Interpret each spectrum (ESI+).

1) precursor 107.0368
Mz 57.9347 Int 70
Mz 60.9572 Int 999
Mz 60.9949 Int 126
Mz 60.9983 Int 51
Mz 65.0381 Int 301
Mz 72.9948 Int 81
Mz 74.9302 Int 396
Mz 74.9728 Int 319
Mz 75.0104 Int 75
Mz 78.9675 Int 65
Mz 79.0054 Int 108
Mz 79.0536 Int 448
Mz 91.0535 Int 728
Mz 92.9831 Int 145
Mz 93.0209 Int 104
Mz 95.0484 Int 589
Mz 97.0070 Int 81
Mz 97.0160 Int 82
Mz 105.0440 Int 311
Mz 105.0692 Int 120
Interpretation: Mass differences fit C2H4 to 79.0054, C2H6O to 60.9949. By mass alone: 65.0381 C5H5+. Observed at 1037 s.

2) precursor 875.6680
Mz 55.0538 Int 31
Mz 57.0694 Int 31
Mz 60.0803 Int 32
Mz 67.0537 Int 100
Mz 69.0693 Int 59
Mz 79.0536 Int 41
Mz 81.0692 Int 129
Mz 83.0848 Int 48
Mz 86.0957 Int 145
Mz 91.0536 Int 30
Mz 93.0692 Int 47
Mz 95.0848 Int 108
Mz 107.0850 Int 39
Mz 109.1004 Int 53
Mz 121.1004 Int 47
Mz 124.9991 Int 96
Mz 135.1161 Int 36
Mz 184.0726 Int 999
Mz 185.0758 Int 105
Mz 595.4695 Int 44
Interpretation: Probably PC O-44:7, C52H92NO7P, as [M+H]+. The selected precursor is its M+1 isotope peak. (p = 0.83). Observed at 1023 s.

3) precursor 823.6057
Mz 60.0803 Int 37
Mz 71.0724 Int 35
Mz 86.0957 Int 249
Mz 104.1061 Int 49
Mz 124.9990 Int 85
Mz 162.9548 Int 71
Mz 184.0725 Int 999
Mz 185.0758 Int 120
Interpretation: Probably SM 40:2;O2, C45H89N2O6P, as [M+K]+. Another ion of the same compound would help confirm this. (p = 0.74). Observed at 1038 s.
Fragment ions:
- 162.9548: C2H5KO4P+
- 104.1061: C5H14NO+
- 86.0957: C5H12N+

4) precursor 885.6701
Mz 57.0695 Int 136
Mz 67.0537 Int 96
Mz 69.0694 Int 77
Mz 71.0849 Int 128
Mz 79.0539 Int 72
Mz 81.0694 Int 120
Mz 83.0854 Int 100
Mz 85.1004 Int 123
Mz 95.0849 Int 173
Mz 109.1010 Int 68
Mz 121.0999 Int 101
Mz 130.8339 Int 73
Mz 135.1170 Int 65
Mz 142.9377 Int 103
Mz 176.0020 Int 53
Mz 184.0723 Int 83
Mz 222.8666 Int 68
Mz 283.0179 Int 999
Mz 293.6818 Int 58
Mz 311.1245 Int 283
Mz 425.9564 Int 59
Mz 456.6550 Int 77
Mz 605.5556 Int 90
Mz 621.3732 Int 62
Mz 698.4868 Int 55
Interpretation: Tentative composition C54H94O7P+. Another ion of the same compound would help confirm this. Observed at 1022 s.

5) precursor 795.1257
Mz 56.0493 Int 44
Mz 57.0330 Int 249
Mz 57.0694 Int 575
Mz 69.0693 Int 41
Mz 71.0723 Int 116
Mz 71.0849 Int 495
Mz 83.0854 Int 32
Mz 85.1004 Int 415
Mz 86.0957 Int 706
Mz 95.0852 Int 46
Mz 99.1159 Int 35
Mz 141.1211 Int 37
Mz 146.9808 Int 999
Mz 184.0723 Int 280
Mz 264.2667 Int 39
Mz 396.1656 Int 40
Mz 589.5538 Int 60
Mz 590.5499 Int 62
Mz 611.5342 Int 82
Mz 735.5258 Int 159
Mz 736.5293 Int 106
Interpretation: By mass alone: 86.0957 C5H12N+, 85.1004 C6H13+, 71.0849 C5H11+, 57.0694 C4H9+, 57.0330 C3H5O+. Observed at 1035 s.

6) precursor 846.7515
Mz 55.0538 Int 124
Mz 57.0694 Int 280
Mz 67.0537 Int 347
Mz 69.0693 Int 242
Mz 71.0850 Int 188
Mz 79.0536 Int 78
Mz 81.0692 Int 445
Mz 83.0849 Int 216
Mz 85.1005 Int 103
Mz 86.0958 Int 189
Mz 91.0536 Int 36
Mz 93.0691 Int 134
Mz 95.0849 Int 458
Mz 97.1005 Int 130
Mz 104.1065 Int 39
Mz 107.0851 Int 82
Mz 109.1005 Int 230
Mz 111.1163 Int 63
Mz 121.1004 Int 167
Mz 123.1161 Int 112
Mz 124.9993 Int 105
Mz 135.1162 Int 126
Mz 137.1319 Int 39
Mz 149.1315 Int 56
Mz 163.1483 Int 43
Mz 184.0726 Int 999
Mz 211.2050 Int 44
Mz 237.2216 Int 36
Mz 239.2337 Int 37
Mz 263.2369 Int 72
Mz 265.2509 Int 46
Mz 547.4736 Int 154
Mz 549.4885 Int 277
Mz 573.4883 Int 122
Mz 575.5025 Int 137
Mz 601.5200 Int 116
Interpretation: By mass alone: 149.1315 C11H17+, 135.1162 C10H15+, 123.1161 C9H15+, 121.1004 C9H13+, 111.1163 C8H15+, 109.1005 C8H13+, 107.0851 C8H11+, 97.1005 C7H13+, 95.0849 C7H11+, 93.0691 C7H9+, 86.0958 C5H12N+, 85.1005 C6H13+, 83.0849 C6H11+, 81.0692 C6H9+, 79.0536 C6H7+, 71.0850 C5H11+, 69.0693 C5H9+, 67.0537 C5H7+, 57.0694 C4H9+, 55.0538 C4H7+. Observed at 1026 s.

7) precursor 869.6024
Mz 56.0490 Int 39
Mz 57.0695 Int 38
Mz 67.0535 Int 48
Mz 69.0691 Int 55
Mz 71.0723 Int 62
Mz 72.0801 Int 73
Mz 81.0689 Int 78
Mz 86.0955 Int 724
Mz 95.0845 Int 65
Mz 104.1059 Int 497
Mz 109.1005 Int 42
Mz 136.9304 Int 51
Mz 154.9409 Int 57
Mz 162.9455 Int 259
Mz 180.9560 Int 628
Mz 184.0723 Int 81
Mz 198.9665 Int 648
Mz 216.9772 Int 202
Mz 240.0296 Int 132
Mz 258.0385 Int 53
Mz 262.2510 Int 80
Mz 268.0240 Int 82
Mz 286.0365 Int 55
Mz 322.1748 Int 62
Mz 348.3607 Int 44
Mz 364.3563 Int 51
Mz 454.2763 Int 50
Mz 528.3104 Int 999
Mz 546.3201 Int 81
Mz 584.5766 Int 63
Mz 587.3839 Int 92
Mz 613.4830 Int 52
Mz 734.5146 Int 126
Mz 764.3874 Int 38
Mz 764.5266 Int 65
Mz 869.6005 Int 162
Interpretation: By mass alone: 104.1059 C5H14NO+, 95.0845 C7H11+, 86.0955 C5H12N+, 81.0689 C6H9+, 72.0801 C4H10N+, 69.0691 C5H9+. Possible markers: 104.1059 (choline). Observed at 1039 s.

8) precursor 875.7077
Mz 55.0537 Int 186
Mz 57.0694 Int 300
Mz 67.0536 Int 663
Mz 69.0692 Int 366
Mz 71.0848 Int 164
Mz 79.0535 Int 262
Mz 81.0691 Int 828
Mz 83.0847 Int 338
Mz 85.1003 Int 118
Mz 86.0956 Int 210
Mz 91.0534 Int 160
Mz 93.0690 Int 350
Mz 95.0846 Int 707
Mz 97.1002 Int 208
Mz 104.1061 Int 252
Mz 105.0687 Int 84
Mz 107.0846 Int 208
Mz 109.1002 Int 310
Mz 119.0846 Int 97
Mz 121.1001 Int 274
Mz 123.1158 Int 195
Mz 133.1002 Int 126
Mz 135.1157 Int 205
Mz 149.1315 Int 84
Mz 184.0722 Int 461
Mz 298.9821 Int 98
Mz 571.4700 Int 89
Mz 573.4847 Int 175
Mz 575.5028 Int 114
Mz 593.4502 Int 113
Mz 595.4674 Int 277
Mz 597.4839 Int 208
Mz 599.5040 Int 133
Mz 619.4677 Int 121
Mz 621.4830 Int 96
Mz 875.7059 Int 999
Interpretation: By mass alone: 149.1315 C11H17+, 135.1157 C10H15+, 133.1002 C10H13+, 123.1158 C9H15+, 121.1001 C9H13+, 119.0846 C9H11+, 109.1002 C8H13+, 107.0846 C8H11+, 105.0687 C8H9+, 104.1061 C5H14NO+, 97.1002 C7H13+, 95.0846 C7H11+, 93.0690 C7H9+, 91.0534 C7H7+, 86.0956 C5H12N+, 85.1003 C6H13+, 83.0847 C6H11+, 81.0691 C6H9+, 79.0535 C6H7+, 71.0848 C5H11+, 69.0692 C5H9+, 67.0536 C5H7+, 57.0694 C4H9+, 55.0537 C4H7+. Possible markers: 104.1061 (choline), 91.0534 (benzyl or tropylium). Observed at 1042 s.

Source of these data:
Acquired on: Orbitrap Fusion Lumos
Method: C18 HSS T3, positive mode
Run type: blank
Dataset: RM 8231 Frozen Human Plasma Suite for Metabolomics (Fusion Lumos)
